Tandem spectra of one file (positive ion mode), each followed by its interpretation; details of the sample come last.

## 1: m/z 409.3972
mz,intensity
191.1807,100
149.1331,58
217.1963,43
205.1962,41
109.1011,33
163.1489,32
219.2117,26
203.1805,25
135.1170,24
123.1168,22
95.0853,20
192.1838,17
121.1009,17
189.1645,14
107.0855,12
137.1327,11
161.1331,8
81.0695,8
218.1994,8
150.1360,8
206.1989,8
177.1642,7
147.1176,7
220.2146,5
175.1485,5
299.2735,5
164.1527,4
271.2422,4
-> Fragments with one fitting formula: 163.1489 C12H19+, 149.1331 C11H17+. tR 18.9 min.

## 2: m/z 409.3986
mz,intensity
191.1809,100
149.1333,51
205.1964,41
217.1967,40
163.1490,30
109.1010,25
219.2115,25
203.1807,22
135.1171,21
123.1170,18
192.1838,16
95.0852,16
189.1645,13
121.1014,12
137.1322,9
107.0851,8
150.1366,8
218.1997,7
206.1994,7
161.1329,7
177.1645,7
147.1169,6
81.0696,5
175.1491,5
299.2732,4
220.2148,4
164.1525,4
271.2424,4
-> Tentative composition C27H53O2+. Another ion of the same compound would help confirm this. Confidence 0.51. tR 18.9 min.
Assigned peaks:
  81.0696 C6H9+
  95.0852 C7H11+
  107.0851 C8H11+
  109.1010 C8H13+
  123.1170 C9H15+
  135.1171 C10H15+
  137.1322 C10H17+
  147.1169 C11H15+
  149.1333 C11H17+
  161.1329 C12H17+
  163.1490 C12H19+
  175.1491 C13H19+
  177.1645 C13H21+
  189.1645 C14H21+
  203.1807 C15H23+
  205.1964 C15H25+
  217.1967 C16H25+ (loss of C11H28O2)
  219.2115 C16H27+ (loss of C11H26O2)

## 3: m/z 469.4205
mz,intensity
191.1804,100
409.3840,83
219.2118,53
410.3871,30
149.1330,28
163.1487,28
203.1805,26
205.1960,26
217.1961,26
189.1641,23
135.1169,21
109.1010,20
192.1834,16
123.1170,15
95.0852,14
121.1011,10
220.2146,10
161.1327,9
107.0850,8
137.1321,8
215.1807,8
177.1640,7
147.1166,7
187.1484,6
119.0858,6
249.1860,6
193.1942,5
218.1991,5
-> Fragments with one fitting formula: 163.1487 C12H19+, 149.1330 C11H17+. tR 18.9 min.

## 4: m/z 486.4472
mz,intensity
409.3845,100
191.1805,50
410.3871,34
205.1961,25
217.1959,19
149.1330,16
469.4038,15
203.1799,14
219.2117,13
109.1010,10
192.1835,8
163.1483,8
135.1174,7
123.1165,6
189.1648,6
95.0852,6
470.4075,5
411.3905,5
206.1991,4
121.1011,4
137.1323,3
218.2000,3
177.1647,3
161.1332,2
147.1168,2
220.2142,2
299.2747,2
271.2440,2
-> Fragments with one fitting formula: 149.1330 C11H17+, 135.1174 C10H15+. tR 18.9 min.

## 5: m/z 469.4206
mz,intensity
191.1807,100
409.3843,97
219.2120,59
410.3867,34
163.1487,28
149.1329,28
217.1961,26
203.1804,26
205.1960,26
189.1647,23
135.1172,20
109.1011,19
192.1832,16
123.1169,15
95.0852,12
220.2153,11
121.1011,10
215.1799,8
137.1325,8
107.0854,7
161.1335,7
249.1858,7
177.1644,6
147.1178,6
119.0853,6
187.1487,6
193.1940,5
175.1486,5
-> Fragments with one fitting formula: 163.1487 C12H19+, 149.1329 C11H17+, 135.1172 C10H15+. tR 19.0 min.

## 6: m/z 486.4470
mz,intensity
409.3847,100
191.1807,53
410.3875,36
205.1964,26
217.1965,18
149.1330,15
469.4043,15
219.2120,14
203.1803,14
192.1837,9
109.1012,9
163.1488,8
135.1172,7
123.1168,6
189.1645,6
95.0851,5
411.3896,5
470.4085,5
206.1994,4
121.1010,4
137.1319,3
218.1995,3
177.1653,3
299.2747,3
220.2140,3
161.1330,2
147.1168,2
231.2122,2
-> Fragments with one fitting formula: 163.1488 C12H19+, 149.1330 C11H17+, 135.1172 C10H15+. tR 19.0 min.

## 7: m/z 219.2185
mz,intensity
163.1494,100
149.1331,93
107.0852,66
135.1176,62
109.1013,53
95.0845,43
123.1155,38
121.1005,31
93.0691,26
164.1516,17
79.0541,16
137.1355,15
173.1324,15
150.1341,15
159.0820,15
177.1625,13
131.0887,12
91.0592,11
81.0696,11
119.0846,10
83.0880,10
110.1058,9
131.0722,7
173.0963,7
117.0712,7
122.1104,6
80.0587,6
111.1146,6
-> No annotation. tR 19.0 min.

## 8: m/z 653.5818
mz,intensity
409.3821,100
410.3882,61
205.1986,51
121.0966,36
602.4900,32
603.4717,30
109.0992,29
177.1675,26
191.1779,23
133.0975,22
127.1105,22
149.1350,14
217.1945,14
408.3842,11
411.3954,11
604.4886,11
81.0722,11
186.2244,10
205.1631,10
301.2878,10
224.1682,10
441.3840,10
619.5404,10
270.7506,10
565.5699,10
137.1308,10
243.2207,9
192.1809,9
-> Unknown. tR 19.0 min.

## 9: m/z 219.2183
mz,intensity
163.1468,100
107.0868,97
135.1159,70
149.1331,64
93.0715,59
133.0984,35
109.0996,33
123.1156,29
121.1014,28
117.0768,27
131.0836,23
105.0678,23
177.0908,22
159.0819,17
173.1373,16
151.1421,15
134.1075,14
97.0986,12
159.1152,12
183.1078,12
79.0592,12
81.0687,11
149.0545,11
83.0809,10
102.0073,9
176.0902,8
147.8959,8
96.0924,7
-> No annotation. tR 19.0 min.

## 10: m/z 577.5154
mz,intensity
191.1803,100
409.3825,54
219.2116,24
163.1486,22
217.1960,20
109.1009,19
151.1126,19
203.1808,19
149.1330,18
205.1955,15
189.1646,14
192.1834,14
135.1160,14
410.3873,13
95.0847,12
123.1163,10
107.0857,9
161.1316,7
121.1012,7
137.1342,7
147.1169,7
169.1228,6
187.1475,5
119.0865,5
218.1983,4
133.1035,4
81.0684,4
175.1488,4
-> Fragments with one fitting formula: 163.1486 C12H19+, 149.1330 C11H17+. tR 19.0 min.

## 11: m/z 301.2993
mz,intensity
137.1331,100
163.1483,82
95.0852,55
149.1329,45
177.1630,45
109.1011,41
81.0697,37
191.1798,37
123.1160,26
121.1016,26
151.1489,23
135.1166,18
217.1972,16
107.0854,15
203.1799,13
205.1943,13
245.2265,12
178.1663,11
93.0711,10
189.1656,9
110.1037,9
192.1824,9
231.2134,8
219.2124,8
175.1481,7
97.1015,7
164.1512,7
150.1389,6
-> Fragments with one fitting formula: 97.1015 C7H13+, 93.0711 C7H9+. tR 19.0 min.

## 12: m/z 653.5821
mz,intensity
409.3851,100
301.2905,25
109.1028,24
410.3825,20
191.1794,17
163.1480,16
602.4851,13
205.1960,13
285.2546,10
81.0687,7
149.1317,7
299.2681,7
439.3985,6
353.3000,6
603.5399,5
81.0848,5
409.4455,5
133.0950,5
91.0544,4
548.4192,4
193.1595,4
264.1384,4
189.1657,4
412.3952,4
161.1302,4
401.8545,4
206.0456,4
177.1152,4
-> Fragments with one fitting formula: 133.0950 C5H13N2O2+, 109.1028 C8H13+. tR 19.0 min.

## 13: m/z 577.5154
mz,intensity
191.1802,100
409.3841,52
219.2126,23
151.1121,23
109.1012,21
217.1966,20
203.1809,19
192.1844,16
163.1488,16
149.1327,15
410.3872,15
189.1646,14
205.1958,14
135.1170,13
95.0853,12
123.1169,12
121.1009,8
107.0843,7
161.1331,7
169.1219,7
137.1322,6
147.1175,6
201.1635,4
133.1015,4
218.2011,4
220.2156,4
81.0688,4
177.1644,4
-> Fragments with one fitting formula: 163.1488 C12H19+, 149.1327 C11H17+. tR 19.0 min.

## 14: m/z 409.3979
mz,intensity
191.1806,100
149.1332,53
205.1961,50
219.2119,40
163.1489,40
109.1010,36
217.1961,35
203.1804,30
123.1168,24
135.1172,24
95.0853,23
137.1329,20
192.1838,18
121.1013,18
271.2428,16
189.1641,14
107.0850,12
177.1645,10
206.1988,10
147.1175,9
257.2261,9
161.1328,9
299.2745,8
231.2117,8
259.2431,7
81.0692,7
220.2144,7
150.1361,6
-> Fragments with one fitting formula: 163.1489 C12H19+, 149.1332 C11H17+, 137.1329 C10H17+, 135.1172 C10H15+. tR 19.0 min.

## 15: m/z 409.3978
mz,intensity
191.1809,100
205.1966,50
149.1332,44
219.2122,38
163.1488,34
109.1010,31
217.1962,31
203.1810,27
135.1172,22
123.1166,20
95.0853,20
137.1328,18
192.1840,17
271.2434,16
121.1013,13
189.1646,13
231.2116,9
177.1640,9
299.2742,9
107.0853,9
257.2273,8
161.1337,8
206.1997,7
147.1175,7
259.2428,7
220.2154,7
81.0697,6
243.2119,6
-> Fragments with one fitting formula: 163.1488 C12H19+, 149.1332 C11H17+, 137.1328 C10H17+, 135.1172 C10H15+. tR 19.0 min.

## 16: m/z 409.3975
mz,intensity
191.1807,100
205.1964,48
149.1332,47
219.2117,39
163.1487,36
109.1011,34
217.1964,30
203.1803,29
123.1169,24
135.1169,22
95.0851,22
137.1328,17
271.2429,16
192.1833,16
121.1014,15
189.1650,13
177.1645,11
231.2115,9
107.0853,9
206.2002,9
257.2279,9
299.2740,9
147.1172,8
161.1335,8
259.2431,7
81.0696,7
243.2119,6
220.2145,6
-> Fragments with one fitting formula: 163.1487 C12H19+, 149.1332 C11H17+, 137.1328 C10H17+. tR 19.0 min.

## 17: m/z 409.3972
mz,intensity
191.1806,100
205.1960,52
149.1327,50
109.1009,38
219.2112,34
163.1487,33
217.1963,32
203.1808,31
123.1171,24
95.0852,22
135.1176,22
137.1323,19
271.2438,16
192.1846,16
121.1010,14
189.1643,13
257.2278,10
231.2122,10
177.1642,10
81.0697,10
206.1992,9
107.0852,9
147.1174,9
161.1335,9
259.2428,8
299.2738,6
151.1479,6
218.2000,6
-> Fragments with one fitting formula: 163.1487 C12H19+, 149.1327 C11H17+, 135.1176 C10H15+, 123.1171 C9H15+. tR 19.1 min.

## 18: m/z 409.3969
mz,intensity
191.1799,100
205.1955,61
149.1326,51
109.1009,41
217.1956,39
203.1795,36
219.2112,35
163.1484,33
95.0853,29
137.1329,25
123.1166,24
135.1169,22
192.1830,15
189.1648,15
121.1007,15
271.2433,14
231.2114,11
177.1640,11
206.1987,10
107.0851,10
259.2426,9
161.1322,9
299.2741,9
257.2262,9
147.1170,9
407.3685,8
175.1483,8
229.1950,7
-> Fragments with one fitting formula: 163.1484 C12H19+, 137.1329 C10H17+. tR 19.1 min.

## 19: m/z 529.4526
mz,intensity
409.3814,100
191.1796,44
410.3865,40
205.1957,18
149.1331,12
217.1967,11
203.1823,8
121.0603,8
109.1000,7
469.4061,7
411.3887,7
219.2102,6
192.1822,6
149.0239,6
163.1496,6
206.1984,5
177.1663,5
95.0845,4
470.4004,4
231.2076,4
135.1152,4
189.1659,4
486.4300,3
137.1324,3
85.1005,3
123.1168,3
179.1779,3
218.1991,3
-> Fragments with one fitting formula: 163.1496 C12H19+, 149.1331 C11H17+. tR 19.1 min.

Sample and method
Source given for the study: eudicotyledons
Mass spectrometer: Maxis II q-TOF
Preparation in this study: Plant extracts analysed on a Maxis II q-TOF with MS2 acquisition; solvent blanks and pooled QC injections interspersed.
Project: Various plant parts
